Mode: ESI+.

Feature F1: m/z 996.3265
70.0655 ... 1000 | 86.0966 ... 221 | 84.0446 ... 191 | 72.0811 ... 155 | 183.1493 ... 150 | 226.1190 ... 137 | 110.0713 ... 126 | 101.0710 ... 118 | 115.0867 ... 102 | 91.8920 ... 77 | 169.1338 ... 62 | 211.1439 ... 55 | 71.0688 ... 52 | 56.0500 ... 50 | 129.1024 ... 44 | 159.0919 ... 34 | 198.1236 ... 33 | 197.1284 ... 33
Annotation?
Fragments with one fitting formula: 169.1338 C9H17N2O+, 115.0867 C5H11N2O+, 110.0713 C5H8N3+, 101.0710 C4H9N2O+, 86.0966 C5H12N+, 84.0446 C4H6NO+, 72.0811 C4H10N+, 70.0655 C4H8N+, 56.0500 C3H6N+. Often a marker: 86.0966 (leucine or isoleucine immonium), 84.0446 (glutamate or glutamine fragment), 70.0655 (proline immonium); isomers are possible. tR 4.0 min.

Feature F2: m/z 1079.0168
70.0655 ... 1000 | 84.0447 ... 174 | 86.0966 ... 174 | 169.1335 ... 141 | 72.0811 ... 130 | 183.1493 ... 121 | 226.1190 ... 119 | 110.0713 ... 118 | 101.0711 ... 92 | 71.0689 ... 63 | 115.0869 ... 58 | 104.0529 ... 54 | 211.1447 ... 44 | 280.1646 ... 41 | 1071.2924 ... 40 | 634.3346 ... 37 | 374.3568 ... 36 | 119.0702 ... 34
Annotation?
Fragments with one fitting formula: 169.1335 C9H17N2O+, 115.0869 C5H11N2O+, 110.0713 C5H8N3+, 101.0711 C4H9N2O+, 86.0966 C5H12N+, 84.0447 C4H6NO+, 72.0811 C4H10N+, 70.0655 C4H8N+. Often a marker: 86.0966 (leucine or isoleucine immonium), 84.0447 (glutamate or glutamine fragment), 70.0655 (proline immonium); isomers are possible. tR 4.1 min.

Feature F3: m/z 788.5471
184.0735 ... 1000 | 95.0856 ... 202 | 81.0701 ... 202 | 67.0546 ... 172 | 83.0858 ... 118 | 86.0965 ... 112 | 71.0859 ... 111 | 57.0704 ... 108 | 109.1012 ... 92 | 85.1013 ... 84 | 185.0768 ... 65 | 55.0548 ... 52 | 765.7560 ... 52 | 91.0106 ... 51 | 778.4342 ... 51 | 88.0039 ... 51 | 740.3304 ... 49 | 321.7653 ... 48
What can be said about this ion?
Likely the lipid PS 36:2 (C42H78NO10P, [M+H]+). tR 4.4 min.
Peak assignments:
m/z 55.0548 C4H7+
m/z 57.0704 C4H9+
m/z 67.0546 C5H7+
m/z 71.0859 C5H11+
m/z 81.0701 C6H9+
m/z 83.0858 C6H11+
m/z 85.1013 C6H13+
m/z 86.0965 C5H12N+
m/z 88.0039 C2H2NO3+
m/z 95.0856 C7H11+
m/z 109.1012 C8H13+
m/z 184.0735 C5H15NO4P+

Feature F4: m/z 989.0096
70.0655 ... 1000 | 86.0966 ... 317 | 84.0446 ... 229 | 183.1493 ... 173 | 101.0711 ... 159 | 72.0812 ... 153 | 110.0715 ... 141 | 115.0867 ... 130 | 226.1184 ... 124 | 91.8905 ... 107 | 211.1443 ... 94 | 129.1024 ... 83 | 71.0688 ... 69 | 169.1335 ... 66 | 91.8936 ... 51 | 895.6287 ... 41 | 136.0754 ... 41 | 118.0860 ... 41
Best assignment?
Fragments with one fitting formula: 169.1335 C9H17N2O+, 129.1024 C6H13N2O+, 115.0867 C5H11N2O+, 110.0715 C5H8N3+, 101.0711 C4H9N2O+, 86.0966 C5H12N+, 84.0446 C4H6NO+, 72.0812 C4H10N+, 70.0655 C4H8N+. Often a marker: 86.0966 (leucine or isoleucine immonium), 84.0446 (glutamate or glutamine fragment), 70.0655 (proline immonium); isomers are possible. tR 4.5 min.

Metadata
Sample origin: Homo sapiens
Mass spectrometer: Q Exactive
Run details: material: human milk
Accession: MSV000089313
